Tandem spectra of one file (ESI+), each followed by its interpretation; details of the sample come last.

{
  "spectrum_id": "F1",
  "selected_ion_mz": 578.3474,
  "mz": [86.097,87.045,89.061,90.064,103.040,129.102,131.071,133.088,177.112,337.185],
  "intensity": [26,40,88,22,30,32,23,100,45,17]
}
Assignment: Best ion formula, uncertain: C28H53NO9P+. The call may need more than this one scan. (p = 0.50). RT = 2.9 min.
Peak formulas, by exact mass: 86.097 C5H12N+ | 87.045 C4H7O2+ | 89.061 C4H9O2+ | 103.040 C4H7O3+ | 131.071 C6H11O3+ | 177.112 C8H17O4+

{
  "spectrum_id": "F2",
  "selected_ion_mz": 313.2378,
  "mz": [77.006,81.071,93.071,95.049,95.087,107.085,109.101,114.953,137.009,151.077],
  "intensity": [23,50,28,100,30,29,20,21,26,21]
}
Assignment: Best ion formula, uncertain: C18H33O4+. (p = 0.85). RT = 4.7 min.
Peak formulas, by exact mass: 81.071 C6H9+ | 93.071 C7H9+ | 95.049 C6H7O+ | 95.087 C7H11+ | 107.085 C8H11+ | 109.101 C8H13+ | 151.077 C9H11O2+

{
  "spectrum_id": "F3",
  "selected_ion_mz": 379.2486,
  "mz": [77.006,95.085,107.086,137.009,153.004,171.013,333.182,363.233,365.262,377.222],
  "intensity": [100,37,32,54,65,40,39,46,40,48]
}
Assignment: Best ion formula, uncertain: C22H35O5+. Much of the strong signal is not assigned to this ion. RT = 4.9 min

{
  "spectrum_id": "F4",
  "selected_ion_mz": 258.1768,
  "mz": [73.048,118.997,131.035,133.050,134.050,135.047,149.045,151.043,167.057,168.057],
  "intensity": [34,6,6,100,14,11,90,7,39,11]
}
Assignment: Reads as siloxane background ion. (p = 0.95). RT = 5.9 min

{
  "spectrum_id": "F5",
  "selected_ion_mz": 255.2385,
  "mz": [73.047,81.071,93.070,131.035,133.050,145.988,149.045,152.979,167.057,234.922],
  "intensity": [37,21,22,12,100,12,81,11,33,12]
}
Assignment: Reads as siloxane background ion. (p = 0.95). RT = 6.1 min

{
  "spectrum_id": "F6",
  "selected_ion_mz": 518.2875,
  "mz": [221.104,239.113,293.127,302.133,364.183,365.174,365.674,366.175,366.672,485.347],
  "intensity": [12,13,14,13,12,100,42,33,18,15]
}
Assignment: Best ion formula, uncertain: C23H46NNaO8P+. Another ion of the same compound would help confirm this. RT = 6.1 min

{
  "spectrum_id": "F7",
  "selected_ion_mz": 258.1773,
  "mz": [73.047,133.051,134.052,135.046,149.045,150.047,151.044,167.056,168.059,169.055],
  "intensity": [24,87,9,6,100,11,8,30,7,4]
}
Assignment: Reads as siloxane background ion. (p = 0.95). RT = 6.3 min

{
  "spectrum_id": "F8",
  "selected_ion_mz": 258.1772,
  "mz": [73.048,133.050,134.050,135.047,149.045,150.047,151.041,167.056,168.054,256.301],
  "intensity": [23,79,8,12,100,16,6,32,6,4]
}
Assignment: Reads as siloxane background ion. (p = 0.95). RT = 6.8 min

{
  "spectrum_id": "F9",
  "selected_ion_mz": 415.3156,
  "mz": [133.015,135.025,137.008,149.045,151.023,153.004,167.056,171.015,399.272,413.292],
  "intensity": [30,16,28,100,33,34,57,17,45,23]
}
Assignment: Reads as siloxane background ion. (p = 0.95). RT = 7.6 min

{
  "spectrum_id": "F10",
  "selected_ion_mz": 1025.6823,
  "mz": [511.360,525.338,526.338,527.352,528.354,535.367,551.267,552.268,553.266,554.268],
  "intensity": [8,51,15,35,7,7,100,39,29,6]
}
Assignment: Best ion formula, uncertain: C56H97O16+. Another ion of the same compound would help confirm this. Much of the strong signal is not assigned to this ion. RT = 7.9 min

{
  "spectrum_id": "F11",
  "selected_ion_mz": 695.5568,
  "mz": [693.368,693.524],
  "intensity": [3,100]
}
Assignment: Reads as inorganic or metal-containing ion. (p = 0.80). RT = 8.3 min

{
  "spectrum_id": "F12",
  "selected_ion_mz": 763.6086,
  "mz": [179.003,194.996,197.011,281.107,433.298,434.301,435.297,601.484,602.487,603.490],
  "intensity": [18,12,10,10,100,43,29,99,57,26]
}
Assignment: Best ion formula, uncertain: C44H84NaO8+. A better scan would help confirm this. (p = 0.87). RT = 8.8 min.
Peak formulas, by exact mass: 435.297 C22H43O8+ | 601.484 C36H66NaO5+
Candidates for C22H42O4 [2M+Na]+, with the chance of each: Di(2-ethylhexyl) adipate, CCCCC(CC)COC(=O)CCCCC(=O)OCC(CC)CCCC: 0.30 | Dioctyl adipate, CCCCCCCCOC(=O)CCCCC(=O)OCCCCCCCC: 0.07 | something else: 0.63

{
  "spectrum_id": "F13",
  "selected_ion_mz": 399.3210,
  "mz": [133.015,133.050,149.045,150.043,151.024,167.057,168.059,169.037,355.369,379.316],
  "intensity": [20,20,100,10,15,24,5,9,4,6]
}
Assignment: Reads as siloxane background ion. (p = 0.95). RT = 9.4 min

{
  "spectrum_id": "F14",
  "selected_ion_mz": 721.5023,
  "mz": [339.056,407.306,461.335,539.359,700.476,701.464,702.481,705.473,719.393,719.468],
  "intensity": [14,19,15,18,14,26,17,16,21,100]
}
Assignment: Best ion formula, uncertain: C40H74KO8+. Another ion of the same compound would help confirm this. RT = 9.7 min

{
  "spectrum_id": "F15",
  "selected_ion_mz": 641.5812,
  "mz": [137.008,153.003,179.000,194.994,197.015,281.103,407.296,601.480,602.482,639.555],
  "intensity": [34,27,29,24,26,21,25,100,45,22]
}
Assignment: Best ion formula, uncertain: C41H78NaO3+. Another ion of the same compound would help confirm this. Much of the strong signal is not assigned to this ion. RT = 10.4 min

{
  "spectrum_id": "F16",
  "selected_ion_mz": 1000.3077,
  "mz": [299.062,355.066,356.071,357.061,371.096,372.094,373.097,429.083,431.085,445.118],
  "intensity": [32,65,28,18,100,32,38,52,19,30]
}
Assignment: Reads as siloxane background ion. (p = 0.95). RT = 11.2 min

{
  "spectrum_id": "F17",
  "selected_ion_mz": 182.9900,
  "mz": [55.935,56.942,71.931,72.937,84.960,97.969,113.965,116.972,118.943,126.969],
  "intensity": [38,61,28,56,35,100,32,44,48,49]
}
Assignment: Reads as inorganic or metal-containing ion. (p = 0.80). RT = 12.3 min

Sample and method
MS platform: maXis
Run type: blank
Project: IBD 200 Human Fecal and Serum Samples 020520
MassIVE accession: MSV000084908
